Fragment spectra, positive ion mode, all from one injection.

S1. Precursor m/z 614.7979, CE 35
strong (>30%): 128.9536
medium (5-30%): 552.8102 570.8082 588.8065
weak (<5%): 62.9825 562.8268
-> Reads as inorganic or metal-containing ion. Estimated probability 0.80. The spectrum may be mixed. Retention 24.3 min.

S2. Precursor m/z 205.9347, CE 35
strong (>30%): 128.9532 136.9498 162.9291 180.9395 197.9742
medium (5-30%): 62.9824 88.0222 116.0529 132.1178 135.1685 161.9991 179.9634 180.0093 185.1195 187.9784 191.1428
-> Reads as inorganic or metal-containing ion. Estimated probability 0.80. Retention 24.3 min.

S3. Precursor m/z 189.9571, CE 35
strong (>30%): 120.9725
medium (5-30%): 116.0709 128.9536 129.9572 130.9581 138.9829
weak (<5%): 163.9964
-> Reads as inorganic or metal-containing ion. Estimated probability 0.80. Retention 24.3 min.

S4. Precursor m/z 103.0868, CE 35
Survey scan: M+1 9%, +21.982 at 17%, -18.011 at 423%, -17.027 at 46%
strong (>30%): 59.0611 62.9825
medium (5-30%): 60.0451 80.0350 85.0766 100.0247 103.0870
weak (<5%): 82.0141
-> C4H11N2O+; most likely C4H10N2O as [M+H]+. No structure assigned. A better scan would help confirm this. Estimated probability 0.86. Retention 24.3 min.
Structure candidates for C4H10N2O [M+H]+, most likely first: 2,5-dimethyl-1,3,4-oxadiazolidine, CC1NNC(C)O1: 8% | 3,5-dimethyl-1,2,4-oxadiazolidine, CC1NOC(C)N1: 3% | something else: 89%
Peak formulas, by exact mass: 59.0611: C2H7N2+ (C2H4O lost) | 60.0451: C2H6NO+ (C2H5N lost) | 85.0766: C4H9N2+ (H2O lost) | 103.0870: C4H11N2O+ precursor

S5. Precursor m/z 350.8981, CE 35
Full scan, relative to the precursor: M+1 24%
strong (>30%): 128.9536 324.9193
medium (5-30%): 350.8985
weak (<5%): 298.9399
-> Reads as inorganic or metal-containing ion. Estimated probability 0.80. Retention 24.3 min.

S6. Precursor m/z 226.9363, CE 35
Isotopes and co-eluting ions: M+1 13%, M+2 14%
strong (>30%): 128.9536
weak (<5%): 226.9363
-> Reads as inorganic or metal-containing ion. A better scan would help confirm this. Estimated probability 0.78. Retention 24.3 min.

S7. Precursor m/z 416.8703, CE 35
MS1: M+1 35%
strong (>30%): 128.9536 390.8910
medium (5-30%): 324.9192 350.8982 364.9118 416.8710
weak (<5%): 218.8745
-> Reads as inorganic or metal-containing ion. Estimated probability 0.80. Retention 24.3 min.

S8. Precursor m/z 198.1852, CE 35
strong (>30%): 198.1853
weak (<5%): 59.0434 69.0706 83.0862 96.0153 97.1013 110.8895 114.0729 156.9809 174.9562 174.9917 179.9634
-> Ion formula C12H24NO+; adduct and structure open. Retention 24.3 min.

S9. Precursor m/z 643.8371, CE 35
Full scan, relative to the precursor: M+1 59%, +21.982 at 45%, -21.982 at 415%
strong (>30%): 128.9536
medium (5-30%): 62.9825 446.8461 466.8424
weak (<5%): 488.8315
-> Reads as inorganic or metal-containing ion. Estimated probability 0.80. Retention 24.4 min.

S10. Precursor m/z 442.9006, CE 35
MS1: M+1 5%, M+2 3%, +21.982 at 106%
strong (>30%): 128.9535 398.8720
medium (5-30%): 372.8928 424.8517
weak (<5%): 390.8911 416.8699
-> Reads as inorganic or metal-containing ion. Estimated probability 0.80. Retention 24.4 min.

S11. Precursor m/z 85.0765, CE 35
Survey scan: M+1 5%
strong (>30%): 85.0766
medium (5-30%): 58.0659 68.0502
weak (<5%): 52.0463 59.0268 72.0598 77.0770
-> C4H9N2+; most likely C4H8N2 as [M+H]+. No structure assigned. Estimated probability 0.79. Retention 24.5 min.
Peak formulas, by exact mass: 58.0659: C3H8N+ (HCN lost) | 68.0502: C4H6N+ (NH3 lost) | 85.0766: C4H9N2+ precursor

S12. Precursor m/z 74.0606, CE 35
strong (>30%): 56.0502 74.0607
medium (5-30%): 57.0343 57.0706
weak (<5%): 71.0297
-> Best ion formula, uncertain: C3H8NO+. Estimated probability 0.89. The spectrum may be mixed. Retention 24.5 min.
Structure candidates for C3H7NO [M+H]+, most likely first: 2-aminoprop-2-en-1-ol, C=C(N)CO: 15% | N-Methylacetamide, CNC(C)=O: 11% | Propanamide, CCC(N)=O: 9% | 3-aminoprop-2-en-1-ol, NC=CCO: 8% | Aminoacetone, CC(=O)CN: 7% | something else: 50%
Peak formulas, by exact mass: 56.0502: C3H6N+ (H2O lost) | 57.0343: C3H5O+ (NH3 lost) | 74.0607: C3H8NO+ precursor

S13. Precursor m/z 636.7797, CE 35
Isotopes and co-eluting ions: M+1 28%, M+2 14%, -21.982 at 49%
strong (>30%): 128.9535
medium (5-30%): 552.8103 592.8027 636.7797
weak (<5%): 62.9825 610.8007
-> Reads as inorganic or metal-containing ion. Estimated probability 0.80. Retention 24.5 min.

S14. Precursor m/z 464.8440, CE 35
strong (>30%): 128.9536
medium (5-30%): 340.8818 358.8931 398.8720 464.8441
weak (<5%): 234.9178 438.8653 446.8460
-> Reads as inorganic or metal-containing ion. Estimated probability 0.80. The spectrum may be mixed. Retention 24.5 min.

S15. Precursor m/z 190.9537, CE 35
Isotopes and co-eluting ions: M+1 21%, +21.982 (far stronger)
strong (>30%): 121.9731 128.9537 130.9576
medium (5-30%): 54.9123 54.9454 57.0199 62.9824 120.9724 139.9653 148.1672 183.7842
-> Reads as inorganic or metal-containing ion. Estimated probability 0.80. Retention 24.5 min.

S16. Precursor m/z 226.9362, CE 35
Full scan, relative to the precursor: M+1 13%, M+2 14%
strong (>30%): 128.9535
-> Reads as inorganic or metal-containing ion. A better scan would help confirm this. Estimated probability 0.78. Retention 24.5 min.

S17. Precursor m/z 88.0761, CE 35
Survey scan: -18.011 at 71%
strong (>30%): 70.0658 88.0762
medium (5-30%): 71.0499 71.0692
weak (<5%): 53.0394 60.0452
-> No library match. No formula scored well. Neutral losses: NH3 to 71.0499, H2O to 70.0658. By mass alone: 70.0658 C4H8N+. Often a marker: 70.0658 (proline immonium); isomers are possible. Retention 24.6 min.

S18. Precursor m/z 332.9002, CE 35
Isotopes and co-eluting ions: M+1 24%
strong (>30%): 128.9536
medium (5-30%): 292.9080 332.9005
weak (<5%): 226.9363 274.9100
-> Reads as inorganic or metal-containing ion. Estimated probability 0.80. Retention 24.6 min.

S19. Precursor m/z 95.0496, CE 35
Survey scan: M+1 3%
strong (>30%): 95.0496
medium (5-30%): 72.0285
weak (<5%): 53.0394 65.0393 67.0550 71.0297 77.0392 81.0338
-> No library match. No formula scored well. Neutral losses: H2O to 77.0392, CO to 67.0550, C2H2O to 53.0394. By mass alone: 81.0338 C5H5O+, 77.0392 C6H5+. Retention 24.6 min.

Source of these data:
Acquired on: Q Exactive
Sample metadata: setting: Puget Sound seawater, 8 m depth, summer; method: HILIC positive mode DDA; time: 0 hours; dose: 90 nM; treatment: 13C7,15N-labelled homarine; material: marine particulate matter on filter; latitude and longitude as deposited: 48.15 N, 123.01 W
Project: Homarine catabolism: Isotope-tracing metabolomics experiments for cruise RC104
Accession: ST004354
